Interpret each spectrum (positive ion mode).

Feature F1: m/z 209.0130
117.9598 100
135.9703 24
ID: Likely inorganic or metal-containing ion. This scan alone may not settle the call. (p = 0.78). Elutes at 302 s.

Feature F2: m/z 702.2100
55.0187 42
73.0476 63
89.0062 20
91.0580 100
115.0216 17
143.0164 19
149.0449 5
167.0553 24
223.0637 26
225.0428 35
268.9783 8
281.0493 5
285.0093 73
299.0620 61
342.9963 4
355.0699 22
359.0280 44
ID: Likely siloxane background ion. (p = 0.95). Elutes at 307 s.

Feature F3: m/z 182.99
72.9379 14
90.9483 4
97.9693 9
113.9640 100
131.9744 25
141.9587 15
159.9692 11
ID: Likely inorganic or metal-containing ion. (p = 0.80). Elutes at 307 s.

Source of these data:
Organism or sample type: Penicillium sp.
MS platform: Q-Exactive Plus
Preparation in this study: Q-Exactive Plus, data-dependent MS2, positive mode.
Medium: potato dextrose broth, SPE-depleted
Method: Q-Exactive Plus, ddMS2, positive mode
Study: Penicillium sp SPE DepletedMedia
Keywords: Penicillium
